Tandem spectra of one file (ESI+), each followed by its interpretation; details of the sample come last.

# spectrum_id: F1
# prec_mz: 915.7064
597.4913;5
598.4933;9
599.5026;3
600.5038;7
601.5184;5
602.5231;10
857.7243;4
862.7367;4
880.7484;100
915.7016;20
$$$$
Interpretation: Best ion formula, uncertain: C57H96NaO7+. Another ion of the same compound would help confirm this. Much of the strong signal is not assigned to this ion. RT = 9.2 min

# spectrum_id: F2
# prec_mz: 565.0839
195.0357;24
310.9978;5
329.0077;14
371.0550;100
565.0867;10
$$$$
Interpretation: Formula candidates: C16H27N2O16P2+ (100% of fragment height). RT = 9.2 min

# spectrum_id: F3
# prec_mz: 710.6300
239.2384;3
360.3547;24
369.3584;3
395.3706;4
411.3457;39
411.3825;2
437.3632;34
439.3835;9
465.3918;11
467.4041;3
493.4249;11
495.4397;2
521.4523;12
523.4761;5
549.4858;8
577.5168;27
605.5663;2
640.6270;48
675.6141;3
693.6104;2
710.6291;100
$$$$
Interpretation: Composition C43H84NO6+; not identified further. A better scan would help confirm this. RT = 9.3 min

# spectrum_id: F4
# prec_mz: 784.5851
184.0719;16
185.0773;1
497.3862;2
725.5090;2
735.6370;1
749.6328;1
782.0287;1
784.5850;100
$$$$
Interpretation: Best ion formula, uncertain: C44H83NO8P+. RT = 9.7 min

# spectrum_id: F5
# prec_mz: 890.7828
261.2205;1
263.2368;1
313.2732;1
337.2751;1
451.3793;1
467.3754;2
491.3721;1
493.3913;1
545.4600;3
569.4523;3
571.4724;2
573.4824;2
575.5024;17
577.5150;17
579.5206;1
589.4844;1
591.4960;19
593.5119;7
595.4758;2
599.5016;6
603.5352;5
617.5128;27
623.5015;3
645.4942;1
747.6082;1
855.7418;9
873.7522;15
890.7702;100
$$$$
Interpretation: Best ion formula, uncertain: C55H104NO7+. RT = 9.8 min.
Annotated peaks: 873.7522 = C55H101O7+ (NH3 lost); 855.7418 = C55H99O6+ (H2O + NH3 lost); 617.5128 = C39H69O5+; 603.5352 = C39H71O4+; 589.4844 = C37H65O5+; 575.5024 = C37H67O4+; 545.4600 = C35H61O4+; 491.3721 = C30H51O5+; 467.3754 = C28H51O5+

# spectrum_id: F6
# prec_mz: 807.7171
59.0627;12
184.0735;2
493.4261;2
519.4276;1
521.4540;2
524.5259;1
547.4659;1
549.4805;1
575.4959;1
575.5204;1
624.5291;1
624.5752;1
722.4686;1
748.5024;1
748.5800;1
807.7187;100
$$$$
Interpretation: Best ion formula, uncertain: C49H95N2O6+. Another ion of the same compound would help confirm this. RT = 9.9 min

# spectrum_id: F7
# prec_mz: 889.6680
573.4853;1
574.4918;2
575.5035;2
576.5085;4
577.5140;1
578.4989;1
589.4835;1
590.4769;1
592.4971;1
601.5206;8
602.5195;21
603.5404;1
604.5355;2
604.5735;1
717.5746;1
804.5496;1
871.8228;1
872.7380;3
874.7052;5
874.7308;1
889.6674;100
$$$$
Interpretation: Best ion formula, uncertain: C55H94KO6+. RT = 9.9 min.
Annotated peaks: 889.6674 = C55H94KO6+ precursor; 603.5404 = C39H71O4+; 602.5195 = C41H71K+•; 601.5206 = C39H69O4+; 589.4835 = C37H65O5+; 576.5085 = C39H69K+•; 575.5035 = C37H67O4+

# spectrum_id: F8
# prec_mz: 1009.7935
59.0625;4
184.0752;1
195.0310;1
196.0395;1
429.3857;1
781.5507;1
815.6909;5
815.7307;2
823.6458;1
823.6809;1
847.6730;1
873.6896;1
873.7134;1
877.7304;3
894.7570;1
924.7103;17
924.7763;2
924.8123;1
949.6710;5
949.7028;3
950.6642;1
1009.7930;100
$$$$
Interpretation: Best ion formula, uncertain: C65H105N2O6+. Another ion of the same compound would help confirm this. (p = 0.65). RT = 9.9 min.
Annotated peaks: 1009.7930 = C65H105N2O6+ precursor; 924.7103 = C60H94NO6+ (C5H11N lost); 823.6809 = C53H91O6+; 781.5507 = C50H73N2O5+

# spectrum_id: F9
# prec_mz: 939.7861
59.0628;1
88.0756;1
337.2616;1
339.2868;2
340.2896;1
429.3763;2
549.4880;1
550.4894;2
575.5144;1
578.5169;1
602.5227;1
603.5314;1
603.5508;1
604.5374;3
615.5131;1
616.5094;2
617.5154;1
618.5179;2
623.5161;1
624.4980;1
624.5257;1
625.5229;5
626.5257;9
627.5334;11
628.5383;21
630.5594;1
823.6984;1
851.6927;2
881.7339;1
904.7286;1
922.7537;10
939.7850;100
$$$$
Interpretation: Best ion formula, uncertain: C59H104NO7+. The selected precursor is its M+1 isotope peak. (p = 0.54). RT = 10.0 min

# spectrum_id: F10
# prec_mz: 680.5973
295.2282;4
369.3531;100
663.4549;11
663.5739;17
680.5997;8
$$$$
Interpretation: Tentatively CCCc1oc(CCCCCCCCC(=O)OC2CCC3(C)C(=CCC4C3CCC3(C)C(C(C)CCCC(C)C)CCC43)C2)c(C)c1C or a related isomer (C45H74O3, [M+NH4]+). Class: Steroids and steroid derivatives. (p = 0.53). RT = 10.1 min.
Annotated peaks: 680.5997 = C45H78NO3+ precursor; 663.5739 = C45H75O3+ (NH3 lost); 369.3531 = C27H45+; 295.2282 = C18H31O3+
Ranked candidates for C45H74O3 [M+NH4]+: CCCCCc1oc(CCCCCCC(=O)OC2CCC3(C)C(=CCC4C3CCC3(C)C(C(C)CCCC(C)C)CCC43)C2)c(C)c1C, p=0.14; CCCc1oc(CCCCCCCCC(=O)OC2CCC3(C)C(=CCC4C3CCC3(C)C(C(C)CCCC(C)C)CCC43)C2)c(C)c1C, p=0.10; none of these, p=0.76

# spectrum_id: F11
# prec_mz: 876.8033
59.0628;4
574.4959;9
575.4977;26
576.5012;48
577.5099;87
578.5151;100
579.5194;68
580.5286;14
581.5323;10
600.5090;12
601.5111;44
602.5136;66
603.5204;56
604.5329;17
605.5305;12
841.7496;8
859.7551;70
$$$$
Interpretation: Composition C55H106NO6+; not identified further. Class: Glycerolipids. A better scan would help confirm this. (p = 0.98). RT = 10.3 min.
Annotated peaks: 604.5329 = C38H70NO4+; 603.5204 = C38H69NO4+•; 580.5286 = C36H70NO4+; 578.5151 = C36H68NO4+; 577.5099 = C36H67NO4+•; 576.5012 = C36H66NO4+

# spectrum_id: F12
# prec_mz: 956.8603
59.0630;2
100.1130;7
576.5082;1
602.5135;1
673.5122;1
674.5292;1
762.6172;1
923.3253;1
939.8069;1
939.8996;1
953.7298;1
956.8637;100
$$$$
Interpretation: Best ion formula, uncertain: C61H114NO6+. A better scan would help confirm this. (p = 0.75). RT = 10.5 min.
Annotated peaks: 956.8637 = C61H114NO6+ precursor; 602.5135 = C38H68NO4+

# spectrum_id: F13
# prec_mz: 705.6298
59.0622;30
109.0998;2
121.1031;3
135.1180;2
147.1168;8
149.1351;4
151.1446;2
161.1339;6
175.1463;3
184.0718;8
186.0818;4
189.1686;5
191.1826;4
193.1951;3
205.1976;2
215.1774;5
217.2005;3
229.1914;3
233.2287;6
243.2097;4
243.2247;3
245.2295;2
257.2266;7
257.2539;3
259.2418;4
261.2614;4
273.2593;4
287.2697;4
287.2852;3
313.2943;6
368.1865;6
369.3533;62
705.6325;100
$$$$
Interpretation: Best ion formula, uncertain: C47H81N2O2+. Another ion of the same compound would help confirm this. (p = 0.55). RT = 10.6 min.
Annotated peaks: 705.6325 = C47H81N2O2+ precursor; 369.3533 = C27H45+; 287.2697 = C16H35N2O2+; 273.2593 = C20H33+; 259.2418 = C19H31+; 257.2266 = C19H29+; 229.1914 = C12H25N2O2+; 215.1774 = C11H23N2O2+; 193.1951 = C14H25+; 161.1339 = C12H17+; 147.1168 = C11H15+

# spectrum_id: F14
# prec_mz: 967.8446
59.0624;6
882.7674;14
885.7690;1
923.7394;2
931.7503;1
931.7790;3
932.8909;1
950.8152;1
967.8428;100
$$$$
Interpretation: Best ion formula, uncertain: C61H111N2O6+. Another ion of the same compound would help confirm this. (p = 0.87). RT = 10.6 min.
Annotated peaks: 967.8428 = C61H111N2O6+ precursor; 950.8152 = C61H108NO6+ (NH3 lost); 882.7674 = C60H100NO3+ (CH11NO3 lost)

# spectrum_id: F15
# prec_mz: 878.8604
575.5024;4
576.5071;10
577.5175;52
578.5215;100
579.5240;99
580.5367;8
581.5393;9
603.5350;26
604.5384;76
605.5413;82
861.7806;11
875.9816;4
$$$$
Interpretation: Best ion formula, uncertain: C56H112NO5+. RT = 10.7 min

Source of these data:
Species: Homo sapiens
Sample metadata: material: fasted plasma; method: positive mode QTOF; clinical group: healthy control
Title: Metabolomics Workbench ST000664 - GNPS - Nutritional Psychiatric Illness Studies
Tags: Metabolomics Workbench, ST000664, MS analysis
